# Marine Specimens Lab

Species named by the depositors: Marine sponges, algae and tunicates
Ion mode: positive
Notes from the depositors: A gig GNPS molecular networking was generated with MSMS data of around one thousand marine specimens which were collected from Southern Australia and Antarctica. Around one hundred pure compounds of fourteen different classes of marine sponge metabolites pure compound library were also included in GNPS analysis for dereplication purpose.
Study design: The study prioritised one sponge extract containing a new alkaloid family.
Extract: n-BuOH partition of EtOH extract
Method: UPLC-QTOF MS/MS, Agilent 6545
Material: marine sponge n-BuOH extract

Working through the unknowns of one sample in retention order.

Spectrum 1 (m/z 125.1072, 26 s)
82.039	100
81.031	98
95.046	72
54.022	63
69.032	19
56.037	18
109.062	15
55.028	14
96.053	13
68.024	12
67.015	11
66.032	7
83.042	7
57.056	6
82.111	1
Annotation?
Composition C7H13N2+; not identified further. This scan alone may not settle the call. Some main peaks are unassigned, so the spectrum may be mixed.

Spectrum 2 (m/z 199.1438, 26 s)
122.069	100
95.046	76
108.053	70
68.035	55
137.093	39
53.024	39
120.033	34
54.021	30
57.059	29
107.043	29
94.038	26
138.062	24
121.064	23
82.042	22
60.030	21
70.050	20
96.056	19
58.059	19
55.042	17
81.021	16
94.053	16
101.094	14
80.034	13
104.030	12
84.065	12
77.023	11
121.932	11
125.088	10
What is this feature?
Not annotated.

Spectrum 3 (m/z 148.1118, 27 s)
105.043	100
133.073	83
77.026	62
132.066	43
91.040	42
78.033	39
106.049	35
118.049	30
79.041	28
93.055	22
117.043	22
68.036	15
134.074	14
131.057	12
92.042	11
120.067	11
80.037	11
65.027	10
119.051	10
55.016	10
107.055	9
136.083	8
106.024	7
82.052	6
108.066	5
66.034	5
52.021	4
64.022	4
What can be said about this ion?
Tentative composition C10H14N+. This scan alone may not settle the call. Some main peaks are unassigned, so the spectrum may be mixed.

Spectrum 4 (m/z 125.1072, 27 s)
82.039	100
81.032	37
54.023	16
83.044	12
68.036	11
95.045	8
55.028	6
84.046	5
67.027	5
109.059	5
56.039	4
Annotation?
Composition C7H13N2+; not identified further. This scan alone may not settle the call. Some main peaks are unassigned, so the spectrum may be mixed.

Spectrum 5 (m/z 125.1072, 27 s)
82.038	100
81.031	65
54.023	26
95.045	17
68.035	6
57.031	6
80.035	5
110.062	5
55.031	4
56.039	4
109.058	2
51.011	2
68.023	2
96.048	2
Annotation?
Tentative composition C7H13N2+. This scan alone may not settle the call. Some main peaks are unassigned, so the spectrum may be mixed.

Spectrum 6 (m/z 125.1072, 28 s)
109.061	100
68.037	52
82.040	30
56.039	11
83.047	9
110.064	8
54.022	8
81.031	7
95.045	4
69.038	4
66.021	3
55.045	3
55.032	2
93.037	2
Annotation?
Tentative composition C7H13N2+. This scan alone may not settle the call. Some main peaks are unassigned, so the spectrum may be mixed.

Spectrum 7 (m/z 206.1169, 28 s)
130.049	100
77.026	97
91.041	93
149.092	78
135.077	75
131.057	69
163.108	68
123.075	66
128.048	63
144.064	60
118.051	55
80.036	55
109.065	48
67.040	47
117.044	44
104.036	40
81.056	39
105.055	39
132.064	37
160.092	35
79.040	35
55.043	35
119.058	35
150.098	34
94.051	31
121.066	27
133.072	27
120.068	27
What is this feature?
Tentative composition C12H16NO2+. This scan alone may not settle the call. Some main peaks are unassigned, so the spectrum may be mixed.

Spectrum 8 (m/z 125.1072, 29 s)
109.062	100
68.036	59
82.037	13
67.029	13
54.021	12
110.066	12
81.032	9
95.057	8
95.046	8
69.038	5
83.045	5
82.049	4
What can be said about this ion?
Tentative composition C7H13N2+. This scan alone may not settle the call. Some main peaks are unassigned, so the spectrum may be mixed.
